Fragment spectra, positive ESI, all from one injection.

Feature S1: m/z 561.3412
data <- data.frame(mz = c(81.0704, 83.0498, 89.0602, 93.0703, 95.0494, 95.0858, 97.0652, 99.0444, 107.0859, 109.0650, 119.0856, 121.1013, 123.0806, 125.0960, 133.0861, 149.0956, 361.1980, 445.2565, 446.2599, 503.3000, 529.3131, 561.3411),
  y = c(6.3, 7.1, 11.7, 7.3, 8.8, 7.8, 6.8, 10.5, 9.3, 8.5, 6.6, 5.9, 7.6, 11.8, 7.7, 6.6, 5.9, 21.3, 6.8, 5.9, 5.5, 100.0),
  ion = c("C6H9+", "C5H7O+", NA, "C7H9+", "C6H7O+", "C7H11+", "C6H9O+", "C5H7O2+", "C8H11+", "C7H9O+", "C9H11+", "C9H13+", NA, "C8H13O+", NA, "C10H13O+", "C19H30NaO5+", "C24H38NaO6+", NA, NA, "C29H46NaO7+ loss of CH4O", "C30H50NaO8+ precursor"))
ID: C30H50NaO8+; most likely C30H50O8 as [M+Na]+. No structure assigned. This scan alone may not settle the call. Retention 233 s.

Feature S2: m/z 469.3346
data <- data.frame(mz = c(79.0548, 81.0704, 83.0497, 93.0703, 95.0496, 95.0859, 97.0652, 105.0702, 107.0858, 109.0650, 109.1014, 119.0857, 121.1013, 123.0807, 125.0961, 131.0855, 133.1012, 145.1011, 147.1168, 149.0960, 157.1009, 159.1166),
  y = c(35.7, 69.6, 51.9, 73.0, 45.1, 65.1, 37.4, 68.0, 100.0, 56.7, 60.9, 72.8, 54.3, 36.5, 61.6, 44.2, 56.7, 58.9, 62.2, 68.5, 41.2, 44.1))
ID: Ranked ion formulas (unconfirmed): C27H49O4S+ 0.89. Assuming C27H49O4S+: fragments: 159.1166 C12H15+, 157.1009 C12H13+, 149.0960 C10H13O+, 147.1168 C11H15+, 145.1011 C11H13+, 133.1012 C10H13+, 131.0855 C10H11+, 125.0961 C8H13O+, 121.1013 C9H13+, 119.0857 C9H11+, 109.1014 C8H13+, 109.0650 C7H9O+, 107.0858 C8H11+, 105.0702 C8H9+, 97.0652 C6H9O+, 95.0859 C7H11+, 95.0496 C6H7O+, 93.0703 C7H9+, 83.0497 C5H7O+, 81.0704 C6H9+, 79.0548 C6H7+. Retention 233 s.

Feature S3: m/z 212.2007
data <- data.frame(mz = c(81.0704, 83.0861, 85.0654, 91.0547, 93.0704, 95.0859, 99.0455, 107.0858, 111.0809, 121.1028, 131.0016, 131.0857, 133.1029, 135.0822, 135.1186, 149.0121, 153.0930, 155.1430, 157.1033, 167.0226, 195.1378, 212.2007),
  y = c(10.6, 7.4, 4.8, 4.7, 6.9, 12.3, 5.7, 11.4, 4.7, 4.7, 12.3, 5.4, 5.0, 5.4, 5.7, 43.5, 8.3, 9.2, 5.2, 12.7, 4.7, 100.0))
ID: Best ion formula, uncertain: C13H26NO+. Retention 233 s.

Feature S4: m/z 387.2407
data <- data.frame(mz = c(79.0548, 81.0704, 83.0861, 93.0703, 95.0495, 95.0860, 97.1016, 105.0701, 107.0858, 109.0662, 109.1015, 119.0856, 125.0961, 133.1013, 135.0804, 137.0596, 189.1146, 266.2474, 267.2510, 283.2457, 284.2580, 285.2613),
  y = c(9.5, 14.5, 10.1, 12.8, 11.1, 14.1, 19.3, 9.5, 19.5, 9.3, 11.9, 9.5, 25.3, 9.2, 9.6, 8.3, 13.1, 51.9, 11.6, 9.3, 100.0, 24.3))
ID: Fragments with one fitting formula: 135.0804 C9H11O+, 133.1013 C10H13+, 125.0961 C8H13O+, 119.0856 C9H11+, 109.1015 C8H13+, 107.0858 C8H11+, 105.0701 C8H9+, 97.1016 C7H13+, 95.0860 C7H11+, 95.0495 C6H7O+, 93.0703 C7H9+, 83.0861 C6H11+, 81.0704 C6H9+, 79.0548 C6H7+. Retention 234 s.

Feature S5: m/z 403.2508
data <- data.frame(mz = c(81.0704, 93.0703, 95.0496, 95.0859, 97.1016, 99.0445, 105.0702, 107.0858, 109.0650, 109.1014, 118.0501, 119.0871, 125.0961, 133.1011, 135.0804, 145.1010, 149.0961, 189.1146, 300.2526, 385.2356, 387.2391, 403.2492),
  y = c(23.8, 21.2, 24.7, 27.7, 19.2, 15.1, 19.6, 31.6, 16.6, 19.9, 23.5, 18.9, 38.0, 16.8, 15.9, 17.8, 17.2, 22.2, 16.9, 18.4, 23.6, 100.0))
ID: Fragments with one fitting formula: 149.0961 C10H13O+, 145.1010 C11H13+, 135.0804 C9H11O+, 133.1011 C10H13+, 125.0961 C8H13O+, 118.0501 C4H8NO3+, 109.1014 C8H13+, 109.0650 C7H9O+, 107.0858 C8H11+, 105.0702 C8H9+, 99.0445 C5H7O2+, 97.1016 C7H13+, 95.0859 C7H11+, 95.0496 C6H7O+, 93.0703 C7H9+, 81.0704 C6H9+. Retention 235 s.

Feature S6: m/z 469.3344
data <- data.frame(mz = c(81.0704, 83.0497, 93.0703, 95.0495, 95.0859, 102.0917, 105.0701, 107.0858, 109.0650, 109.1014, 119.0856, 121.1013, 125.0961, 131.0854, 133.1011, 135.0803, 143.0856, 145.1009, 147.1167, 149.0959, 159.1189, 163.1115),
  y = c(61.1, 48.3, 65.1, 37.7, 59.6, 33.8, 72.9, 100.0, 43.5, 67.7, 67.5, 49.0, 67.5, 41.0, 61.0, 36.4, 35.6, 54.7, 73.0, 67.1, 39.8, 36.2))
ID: Fragments with one fitting formula: 149.0959 C10H13O+, 147.1167 C11H15+, 145.1009 C11H13+, 143.0856 C11H11+, 135.0803 C9H11O+, 133.1011 C10H13+, 131.0854 C10H11+, 125.0961 C8H13O+, 121.1013 C9H13+, 119.0856 C9H11+, 109.1014 C8H13+, 109.0650 C7H9O+, 107.0858 C8H11+, 105.0701 C8H9+, 102.0917 C5H12NO+, 95.0859 C7H11+, 95.0495 C6H7O+, 93.0703 C7H9+, 83.0497 C5H7O+, 81.0704 C6H9+. Retention 238 s.

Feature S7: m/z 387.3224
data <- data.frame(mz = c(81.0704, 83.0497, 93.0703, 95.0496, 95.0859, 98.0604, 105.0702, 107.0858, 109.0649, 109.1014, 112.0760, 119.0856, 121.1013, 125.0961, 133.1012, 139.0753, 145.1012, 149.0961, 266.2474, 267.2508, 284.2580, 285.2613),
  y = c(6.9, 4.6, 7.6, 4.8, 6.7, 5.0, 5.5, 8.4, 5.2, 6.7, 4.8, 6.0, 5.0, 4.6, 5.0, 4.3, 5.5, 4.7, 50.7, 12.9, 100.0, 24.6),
  ion = c("C6H9+", "C5H7O+", "C7H9+", "C6H7O+", "C7H11+", "C5H8NO+", "C8H9+", "C8H11+", "C7H9O+", "C8H13+", "C6H10NO+", "C9H11+", "C9H13+", "C8H13O+", "C10H13+", "C8H11O2+", "C11H13+", "C10H13O+", "C17H32NO+", NA, "C17H34NO2+", NA))
ID: C21H43N2O4+; most likely C21H42N2O4 as [M+H]+. No structure assigned. Class: Carboxylic acids and derivatives. Retention 243 s.
Ranked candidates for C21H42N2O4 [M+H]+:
  0.07 CCCCCCCCCCCC(O)CC(=O)NCCC[N+](C)(C)CC(=O)[O-] (in silico)
  0.03 C[N+](C)(CCCNC(=O)CCCCCCCCCCCCCO)CC(=O)[O-] (in silico)
  0.90 something else

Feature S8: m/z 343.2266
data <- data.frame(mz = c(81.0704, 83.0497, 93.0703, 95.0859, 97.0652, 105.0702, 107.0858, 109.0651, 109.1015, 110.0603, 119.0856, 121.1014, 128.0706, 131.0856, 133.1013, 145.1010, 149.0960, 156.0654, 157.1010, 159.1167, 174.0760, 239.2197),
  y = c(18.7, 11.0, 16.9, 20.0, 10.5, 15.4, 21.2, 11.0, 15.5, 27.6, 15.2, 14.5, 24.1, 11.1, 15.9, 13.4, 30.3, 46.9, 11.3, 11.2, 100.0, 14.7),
  ion = c("C6H9+", "C5H7O+", "C7H9+", "C7H11+", "C6H9O+", "C8H9+", "C8H11+", "C7H9O+", "C8H13+", NA, "C9H11+", "C9H13+", NA, "C10H11+", "C10H13+", "C11H13+", "C10H13O+", NA, "C12H13+", "C12H15+", NA, NA))
ID: The ion is C22H31O3+. Retention 243 s.

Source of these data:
Listed for the study as a whole: Homo sapiens, environmental samples
MS platform: Orbitrap (Q-Exactive)
Preparation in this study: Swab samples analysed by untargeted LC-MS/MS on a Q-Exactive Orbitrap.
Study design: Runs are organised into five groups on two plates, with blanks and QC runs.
Run details: material: swab
Accession: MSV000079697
